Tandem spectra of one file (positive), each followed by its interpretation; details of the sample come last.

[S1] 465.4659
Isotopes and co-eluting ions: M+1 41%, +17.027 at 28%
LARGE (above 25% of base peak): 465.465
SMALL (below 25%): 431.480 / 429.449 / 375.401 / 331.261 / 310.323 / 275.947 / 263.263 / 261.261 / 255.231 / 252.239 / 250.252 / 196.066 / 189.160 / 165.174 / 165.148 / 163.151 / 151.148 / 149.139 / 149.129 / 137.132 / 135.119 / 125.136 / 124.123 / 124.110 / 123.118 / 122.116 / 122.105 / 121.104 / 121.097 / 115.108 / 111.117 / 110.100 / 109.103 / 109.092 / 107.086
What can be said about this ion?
Ion formula probably C31H61O2+. Another ion of the same compound would help confirm this. Retention time: 4.8 min. CE 20.

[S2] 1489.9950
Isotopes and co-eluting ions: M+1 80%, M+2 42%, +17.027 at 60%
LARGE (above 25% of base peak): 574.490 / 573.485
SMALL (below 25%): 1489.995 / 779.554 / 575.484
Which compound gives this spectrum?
The ion is C80H147O20P2+. Another ion of the same compound would help confirm this. Much of the strong signal is not assigned to this ion. Retention time: 3.6 min. CE 20.

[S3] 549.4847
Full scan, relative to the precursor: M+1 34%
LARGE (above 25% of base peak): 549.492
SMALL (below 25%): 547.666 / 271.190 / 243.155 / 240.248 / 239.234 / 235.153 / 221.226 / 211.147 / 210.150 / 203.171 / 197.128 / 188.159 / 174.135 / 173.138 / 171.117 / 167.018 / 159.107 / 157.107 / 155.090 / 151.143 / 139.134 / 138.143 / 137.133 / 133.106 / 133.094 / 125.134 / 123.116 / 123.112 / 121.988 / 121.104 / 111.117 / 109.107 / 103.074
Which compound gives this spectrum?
Ion formula probably C35H65O4+. This scan alone may not settle the call. Retention time: 3.9 min. CE 20.

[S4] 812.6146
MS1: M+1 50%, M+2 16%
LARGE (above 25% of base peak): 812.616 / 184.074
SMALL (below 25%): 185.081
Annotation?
Probably PC 38:3, C46H86NO8P, as [M+H]+. Confidence 0.88. Retention time: 4.7 min. CE 20.
Annotated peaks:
- 184.074 = C5H15NO4P+
- 812.616 = C46H87NO8P+ precursor

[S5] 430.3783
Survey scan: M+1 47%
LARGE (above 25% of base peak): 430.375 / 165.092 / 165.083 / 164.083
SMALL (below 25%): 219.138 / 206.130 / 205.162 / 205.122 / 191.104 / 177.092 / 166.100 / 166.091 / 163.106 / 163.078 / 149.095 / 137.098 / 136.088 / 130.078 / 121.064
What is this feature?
Ion formula probably C29H49O2+. What was isolated is the M+1 isotope of that ion. Confidence 0.80. Retention time: 4.4 min. CE 20.

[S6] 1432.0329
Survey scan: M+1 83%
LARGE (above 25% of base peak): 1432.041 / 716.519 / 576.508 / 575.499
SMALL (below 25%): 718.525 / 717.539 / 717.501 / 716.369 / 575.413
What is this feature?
The ion is C78H149N2O16P2+. Another ion of the same compound would help confirm this. Much of the strong signal is not assigned to this ion. Retention time: 4.2 min. CE 20.

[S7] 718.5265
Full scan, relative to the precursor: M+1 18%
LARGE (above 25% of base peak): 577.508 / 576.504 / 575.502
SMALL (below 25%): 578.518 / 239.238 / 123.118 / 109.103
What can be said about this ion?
The ion is C39H75NO8P+. Class: Glycerophospholipids. What was isolated is the M+2 isotope of that ion. Confidence 0.90. Retention time: 4.2 min. CE 20.

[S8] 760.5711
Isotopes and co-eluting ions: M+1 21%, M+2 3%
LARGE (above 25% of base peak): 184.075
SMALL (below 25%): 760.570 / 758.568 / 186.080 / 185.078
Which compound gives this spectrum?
Probably PC 34:2, C42H80NO8P, as [M+H]+. What was isolated is the M+2 isotope of that ion. Confidence 0.74. Retention time: 4.1 min. CE 20.

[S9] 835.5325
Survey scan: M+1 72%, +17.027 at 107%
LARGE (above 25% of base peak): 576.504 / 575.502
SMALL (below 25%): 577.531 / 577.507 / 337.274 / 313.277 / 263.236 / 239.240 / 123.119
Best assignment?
A weak lead: PI 34:2, C43H79O13P, [M+H]+. Confidence 0.64. Retention time: 3.7 min. CE 20.
Annotated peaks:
- 575.502 = C37H67O4+

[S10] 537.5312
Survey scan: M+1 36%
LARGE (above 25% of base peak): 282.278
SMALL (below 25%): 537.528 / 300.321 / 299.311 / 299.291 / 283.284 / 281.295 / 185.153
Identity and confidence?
Ion C34H69N2O2+, likely [M+H]+ of C34H68N2O2; structure open. This scan alone may not settle the call. Confidence 0.92. Retention time: 4.7 min. CE 20.
Annotated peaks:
- 281.295 = C18H37N2+
- 282.278 = C18H36NO+
Possible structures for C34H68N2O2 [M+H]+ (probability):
- N-[2-(hexadecanoylamino)ethyl]hexadecanamide, CCCCCCCCCCCCCCCC(=O)NCCNC(=O)CCCCCCCCCCCCCCC: 0.44
- 2-hexyl-N-[2-(2-hexyldecanoylamino)ethyl]decanamide, CCCCCCCCC(CCCCCC)C(=O)NCCNC(=O)C(CCCCCC)CCCCCCCC: 0.03
- other: 0.53

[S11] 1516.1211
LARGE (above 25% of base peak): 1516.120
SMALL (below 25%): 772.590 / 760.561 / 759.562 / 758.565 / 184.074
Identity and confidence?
The ion is C84H161N2O16P2+. Another ion of the same compound would help confirm this. Retention time: 4.2 min. CE 20.

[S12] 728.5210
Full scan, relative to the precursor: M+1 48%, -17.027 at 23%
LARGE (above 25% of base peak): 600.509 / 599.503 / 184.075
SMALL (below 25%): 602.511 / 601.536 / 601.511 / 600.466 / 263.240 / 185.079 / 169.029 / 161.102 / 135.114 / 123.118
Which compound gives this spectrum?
Ion formula probably C40H75NO8P+. Confidence 0.64. Retention time: 3.9 min. CE 20.
Annotated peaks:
- 184.075 = C12H10NO+
- 599.503 = C39H67O4+

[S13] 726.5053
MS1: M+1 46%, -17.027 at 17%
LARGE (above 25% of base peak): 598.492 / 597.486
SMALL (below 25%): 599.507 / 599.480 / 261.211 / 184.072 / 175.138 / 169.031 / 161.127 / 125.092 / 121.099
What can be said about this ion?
The ion is C40H73NO8P+. Retention time: 3.7 min. CE 20.

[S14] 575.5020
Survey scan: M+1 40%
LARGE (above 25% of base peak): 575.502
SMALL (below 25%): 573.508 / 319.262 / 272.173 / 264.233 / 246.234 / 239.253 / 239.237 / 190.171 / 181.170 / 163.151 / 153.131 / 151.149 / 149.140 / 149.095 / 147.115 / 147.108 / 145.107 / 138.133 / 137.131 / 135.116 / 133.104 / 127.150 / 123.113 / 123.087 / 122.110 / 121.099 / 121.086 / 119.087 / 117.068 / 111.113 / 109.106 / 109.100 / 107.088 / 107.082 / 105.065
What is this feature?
Ion formula probably C37H67O4+. Retention time: 3.7 min. CE 20.

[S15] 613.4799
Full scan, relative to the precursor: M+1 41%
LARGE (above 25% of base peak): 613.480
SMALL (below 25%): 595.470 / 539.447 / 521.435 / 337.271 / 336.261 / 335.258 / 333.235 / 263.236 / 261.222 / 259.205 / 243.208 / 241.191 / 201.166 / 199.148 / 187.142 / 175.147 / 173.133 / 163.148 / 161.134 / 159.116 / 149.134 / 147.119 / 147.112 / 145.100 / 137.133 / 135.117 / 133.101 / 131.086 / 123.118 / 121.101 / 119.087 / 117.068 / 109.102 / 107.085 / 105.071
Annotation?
Ion C39H65O5+, likely [M+H]+ of C39H64O5; structure open. Confidence 0.94. Retention time: 3.8 min. CE 20.
Annotated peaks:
- 107.085 = C8H11+
- 109.102 = C8H13+
- 119.087 = C9H11+
- 121.101 = C9H13+
- 123.118 = C9H15+
- 131.086 = C10H11+
- 133.101 = C10H13+
- 135.117 = C10H15+
- 137.133 = C10H17+
- 145.100 = C11H13+
- 159.116 = C12H15+
- 163.148 = C12H19+
- 173.133 = C13H17+
- 199.148 = C15H19+
- 259.205 = C18H27O+
- 261.222 = C18H29O+
- 263.236 = C18H31O+
- 335.258 = C21H35O3+
- 521.435 = C36H57O2+ loss of C3H8O3
- 539.447 = C36H59O3+ loss of C3H6O2
- 595.470 = C39H63O4+ loss of H2O
- 613.480 = C39H65O5+ precursor

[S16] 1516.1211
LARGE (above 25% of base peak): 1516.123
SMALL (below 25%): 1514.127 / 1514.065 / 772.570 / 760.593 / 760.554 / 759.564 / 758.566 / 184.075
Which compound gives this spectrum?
The ion is C84H161N2O16P2+. Another ion of the same compound would help confirm this. Retention time: 4.1 min. CE 20.

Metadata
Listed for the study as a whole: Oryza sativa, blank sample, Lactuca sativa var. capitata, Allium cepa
Acquired on: Waters Xevo G2 Q-Tof
Run details: growth med: soil (promix and vermiculite); tissue: leaf, stem; organism: Allium cepa; cultivar: Focus
Project: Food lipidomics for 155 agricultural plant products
